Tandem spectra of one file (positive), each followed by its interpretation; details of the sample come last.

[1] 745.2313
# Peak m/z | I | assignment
106.0652 | 999 | C7H8N+
114.0373 | 68 | C5H8NS+
128.0529 | 48 | C6H10NS+
146.0604 | 52 | C9H8NO+
160.0429 | 202 | C6H10NO2S+
173.0712 | 57 | C10H9N2O+
174.0583 | 72 | C7H12NO2S+
189.0691 | 63 | 
201.0661 | 96 | 
219.0771 | 54 | C11H11N2O3+
245.0591 | 279 | 
259.0713 | 47 | 
263.0695 | 63 | 
296.3305 | 46 | 
314.3412 | 48 | 
324.1363 | 77 | 
333.0903 | 117 | 
334.1192 | 87 | 
396.1228 | 99 | 
Result: C33H41N6O10S2+; most likely C33H40N6O10S2 as [M+H]+. No structure assigned. RT 663 s.
Candidates for C33H40N6O10S2 [M+H]+, with the chance of each: CC1(C)SC(C(NC(=O)C(NC(=O)C(NC(=O)C(NC=O)c2ccccc2)C2NC(C(=O)O)C(C)(C)S2)c2ccccc2)C(=O)O)NC1C(=O)O (in silico) 0.11; CC1(C)SC(CN(C(=O)O)C(=O)C(NC(=O)C(NC(=O)C(NC=O)c2ccccc2)C2NC(C(=O)O)C(C)(C)S2)c2ccccc2)NC1C(=O)O (in silico) 0.05; not listed 0.84

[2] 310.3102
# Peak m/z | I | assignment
70.0656 | 64 | C4H8N+
71.0858 | 41 | C5H11+
79.0545 | 73 | C6H7+
81.0702 | 217 | C6H9+
83.0857 | 110 | C6H11+
93.0700 | 122 | C7H9+
95.0857 | 219 | C7H11+
96.0809 | 97 | C6H10N+
97.0649 | 54 | C6H9O+
97.1014 | 100 | C7H13+
107.0855 | 63 | C8H11+
109.1012 | 135 | C8H13+
111.1168 | 34 | C8H15+
121.1014 | 73 | C9H13+
123.1171 | 63 | C9H15+
135.1169 | 67 | C10H15+
149.1326 | 45 | C11H17+
155.9744 | 39 | 
292.2998 | 523 | C20H38N+
293.2842 | 34 | C20H37O+
310.3099 | 999 | C20H40NO+ (precursor)
Result: Ion formula C20H40NO+; adduct and structure open. RT 633 s.
Candidates for C20H39NO [M+H]+, with the chance of each: 2-aminoicos-11-en-3-one, CCCCCCCCC=CCCCCCCCC(=O)C(C)N 0.16; not listed 0.84

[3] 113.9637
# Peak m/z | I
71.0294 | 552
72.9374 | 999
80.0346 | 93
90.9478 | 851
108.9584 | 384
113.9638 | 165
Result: Probably not a sample metabolite as such: iron adduct ion, FeC2H4NO+. RT 647 s.

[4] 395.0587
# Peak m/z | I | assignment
135.0441 | 67 | C8H7O2+
145.0286 | 63 | C9H5O2+
163.0392 | 428 | C9H7O3+
185.0211 | 119 | C9H6NaO3+
215.0165 | 49 | C6H8NaO7+
233.0270 | 999 | C6H10NaO8+
395.0590 | 312 | C15H16NaO11+ (precursor)
Result: Tentatively 2-O-caffeoylglucaric acid, O=C(C=Cc1ccc(O)c(O)c1)OC(C(=O)O)C(O)C(O)C(O)C(=O)O or a related isomer (C15H16O11, [M+Na]+). Likely class: Organooxygen compounds. RT 665 s.
Candidates for C15H16O11 [M+Na]+, with the chance of each: 2-O-caffeoylglucaric acid, O=C(C=Cc1ccc(O)c(O)c1)OC(C(=O)O)C(O)C(O)C(O)C(=O)O 0.40; O=C(C=Cc1ccc(O)c(O)c1)OC(=O)C(O)C(O)C(O)C(O)C(=O)O 0.04; not listed 0.56

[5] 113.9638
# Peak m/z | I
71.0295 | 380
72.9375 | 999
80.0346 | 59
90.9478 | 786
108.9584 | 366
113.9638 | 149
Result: Probably not a sample metabolite as such: iron adduct ion, FeC2H4NO+. RT 627 s.

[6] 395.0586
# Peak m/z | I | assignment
135.0442 | 57 | C8H7O2+
145.0285 | 60 | C9H5O2+
163.0392 | 379 | C9H7O3+
185.0211 | 121 | C9H6NaO3+
215.0166 | 43 | C6H8NaO7+
233.0270 | 999 | C6H10NaO8+
395.0590 | 329 | C15H16NaO11+ (precursor)
Result: Tentatively 2-O-caffeoylglucaric acid, O=C(C=Cc1ccc(O)c(O)c1)OC(C(=O)O)C(O)C(O)C(O)C(=O)O or a related isomer (C15H16O11, [M+Na]+). Likely class: Organooxygen compounds. RT 646 s.
Candidates for C15H16O11 [M+Na]+, with the chance of each: 2-O-caffeoylglucaric acid, O=C(C=Cc1ccc(O)c(O)c1)OC(C(=O)O)C(O)C(O)C(O)C(=O)O 0.40; O=C(C=Cc1ccc(O)c(O)c1)OC(=O)C(O)C(O)C(O)C(O)C(=O)O 0.04; not listed 0.56

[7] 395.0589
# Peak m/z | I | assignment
110.0715 | 56 | 
135.0443 | 50 | C8H7O2+
145.0287 | 59 | C9H5O2+
163.0392 | 416 | C9H7O3+
185.0212 | 118 | C9H6NaO3+
215.0165 | 48 | C6H8NaO7+
233.0271 | 999 | C6H10NaO8+
395.0590 | 317 | C15H16NaO11+ (precursor)
Result: Tentatively 2-O-caffeoylglucaric acid, O=C(C=Cc1ccc(O)c(O)c1)OC(C(=O)O)C(O)C(O)C(O)C(=O)O or a related isomer (C15H16O11, [M+Na]+). Likely class: Organooxygen compounds. RT 638 s.
Candidates for C15H16O11 [M+Na]+, with the chance of each: 2-O-caffeoylglucaric acid, O=C(C=Cc1ccc(O)c(O)c1)OC(C(=O)O)C(O)C(O)C(O)C(=O)O 0.40; O=C(C=Cc1ccc(O)c(O)c1)OC(=O)C(O)C(O)C(O)C(O)C(=O)O 0.04; not listed 0.56

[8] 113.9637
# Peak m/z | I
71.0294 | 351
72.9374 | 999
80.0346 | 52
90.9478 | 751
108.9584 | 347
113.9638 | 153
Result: Probably not a sample metabolite as such: iron adduct ion, FeC2H4NO+. RT 618 s.

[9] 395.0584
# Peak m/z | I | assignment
135.0441 | 61 | C8H7O2+
145.0285 | 72 | C9H5O2+
163.0391 | 410 | C9H7O3+
185.0210 | 128 | C9H6NaO3+
215.0167 | 44 | C6H8NaO7+
233.0269 | 999 | C6H10NaO8+
395.0588 | 324 | C15H16NaO11+ (precursor)
Result: Tentatively 2-O-caffeoylglucaric acid, O=C(C=Cc1ccc(O)c(O)c1)OC(C(=O)O)C(O)C(O)C(O)C(=O)O or a related isomer (C15H16O11, [M+Na]+). Likely class: Organooxygen compounds. RT 620 s.
Candidates for C15H16O11 [M+Na]+, with the chance of each: 2-O-caffeoylglucaric acid, O=C(C=Cc1ccc(O)c(O)c1)OC(C(=O)O)C(O)C(O)C(O)C(=O)O 0.40; O=C(C=Cc1ccc(O)c(O)c1)OC(=O)C(O)C(O)C(O)C(O)C(=O)O 0.04; not listed 0.56

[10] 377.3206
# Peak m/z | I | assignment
81.0700 | 72 | C6H9+
83.0857 | 71 | C6H11+
93.0700 | 93 | C7H9+
95.0856 | 58 | C7H11+
107.0856 | 88 | C8H11+
109.1012 | 32 | C8H13+
121.1014 | 47 | C9H13+
135.1169 | 32 | C10H15+
142.0778 | 77 | C11H10+•
149.1326 | 66 | C11H17+
155.0857 | 31 | C12H11+
157.1014 | 738 | C12H13+
159.1170 | 470 | C12H15+
171.1169 | 106 | C13H15+
197.1327 | 55 | C15H17+
251.1794 | 38 | C19H23+
253.1953 | 51 | C19H25+
377.3207 | 999 | C28H41+ (precursor)
Result: Ion formula probably C28H41+. RT 671 s.

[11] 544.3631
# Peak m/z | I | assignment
74.0239 | 342 | C2H4NO2+
81.0701 | 138 | C6H9+
83.0857 | 270 | C6H11+
88.0394 | 503 | C3H6NO2+
93.0700 | 108 | C7H9+
95.0855 | 150 | C7H11+
105.0700 | 95 | C8H9+
107.0856 | 120 | C8H11+
116.0343 | 278 | C4H6NO3+
131.0858 | 90 | C10H11+
134.0449 | 999 | C4H8NO4+
145.1013 | 132 | C11H13+
147.1169 | 105 | C11H15+
155.0855 | 117 | C12H11+
157.1014 | 151 | C12H13+
175.1119 | 239 | C12H15O+
227.1437 | 88 | C16H19O+
251.1793 | 143 | C19H23+
269.1898 | 228 | C19H25O+
375.3051 | 137 | C28H39+
393.3154 | 257 | C28H41O+
466.1851 | 535 | 
Result: Ion formula probably C32H50NO6+. RT 664 s.
Candidates for C32H46O6 [M+NH4]+, with the chance of each: leptomycin A, CC(C=CC1OC(=O)C=CC1C)=CC(C)CC=CC(C)=CC(C)C(=O)C(C)C(O)C(C)CC(C)=CC(=O)O 0.14; CCC(C=CC1CC=CC(=O)O1)=CC(C)CC=CC(C)=CC(C)C(=O)C(C)C(O)C(C)CC(C)=CC(=O)O 0.04; CC(C=CC1OC(=O)C=CC1C)=CC(C)CC=CC(C)=CC(C)C(=O)C(C)C(C)(O)CCC(C)=CC(=O)O 0.03; not listed 0.79

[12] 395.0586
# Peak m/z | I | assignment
135.0441 | 61 | C8H7O2+
145.0286 | 55 | C9H5O2+
163.0391 | 407 | C9H7O3+
185.0212 | 119 | C9H6NaO3+
215.0165 | 44 | C6H8NaO7+
233.0270 | 999 | C6H10NaO8+
395.0590 | 317 | C15H16NaO11+ (precursor)
Result: Tentatively 2-O-caffeoylglucaric acid, O=C(C=Cc1ccc(O)c(O)c1)OC(C(=O)O)C(O)C(O)C(O)C(=O)O or a related isomer (C15H16O11, [M+Na]+). Likely class: Organooxygen compounds. RT 674 s.
Candidates for C15H16O11 [M+Na]+, with the chance of each: 2-O-caffeoylglucaric acid, O=C(C=Cc1ccc(O)c(O)c1)OC(C(=O)O)C(O)C(O)C(O)C(=O)O 0.40; O=C(C=Cc1ccc(O)c(O)c1)OC(=O)C(O)C(O)C(O)C(O)C(=O)O 0.04; not listed 0.56

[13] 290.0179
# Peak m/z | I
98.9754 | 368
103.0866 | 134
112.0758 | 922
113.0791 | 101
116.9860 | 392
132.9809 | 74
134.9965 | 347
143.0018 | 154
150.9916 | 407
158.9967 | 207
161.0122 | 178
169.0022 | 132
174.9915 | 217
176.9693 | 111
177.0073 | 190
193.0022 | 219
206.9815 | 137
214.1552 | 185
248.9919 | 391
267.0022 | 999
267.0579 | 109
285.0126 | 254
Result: Likely metal adduct ion. RT 613 s.

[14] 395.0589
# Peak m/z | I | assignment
135.0443 | 70 | C8H7O2+
145.0285 | 67 | C9H5O2+
163.0392 | 446 | C9H7O3+
185.0212 | 139 | C9H6NaO3+
215.0166 | 48 | C6H8NaO7+
233.0271 | 999 | C6H10NaO8+
395.0591 | 328 | C15H16NaO11+ (precursor)
Result: Tentatively 2-O-caffeoylglucaric acid, O=C(C=Cc1ccc(O)c(O)c1)OC(C(=O)O)C(O)C(O)C(O)C(=O)O or a related isomer (C15H16O11, [M+Na]+). Likely class: Organooxygen compounds. RT 629 s.
Candidates for C15H16O11 [M+Na]+, with the chance of each: 2-O-caffeoylglucaric acid, O=C(C=Cc1ccc(O)c(O)c1)OC(C(=O)O)C(O)C(O)C(O)C(=O)O 0.40; O=C(C=Cc1ccc(O)c(O)c1)OC(=O)C(O)C(O)C(O)C(O)C(=O)O 0.04; not listed 0.56

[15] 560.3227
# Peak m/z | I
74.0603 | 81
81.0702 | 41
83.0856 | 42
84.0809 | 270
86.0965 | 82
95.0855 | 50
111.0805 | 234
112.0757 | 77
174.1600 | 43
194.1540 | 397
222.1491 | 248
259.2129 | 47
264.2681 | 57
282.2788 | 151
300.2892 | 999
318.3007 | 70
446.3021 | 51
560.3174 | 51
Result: Ranked ion formulas (unconfirmed): C31H46NO8+, score 0.66. If C31H46NO8+: assigned ions: 300.2892 C18H38NO2+, 282.2788 C18H36NO+, 264.2681 C18H34N+, 222.1491 C13H20NO2+, 194.1540 C12H20NO+, 111.0805 C7H11O+, 95.0855 C7H11+, 83.0856 C6H11+, 81.0702 C6H9+. RT 650 s.

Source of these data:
Species: Penicillium
Acquired on: Q Exactive
Method: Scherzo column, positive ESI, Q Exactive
Time: 1 week
Extract: methanol-water (1:1)
Material: fungal Mycelia
Dataset: Tomato Endophyte Positive Mode
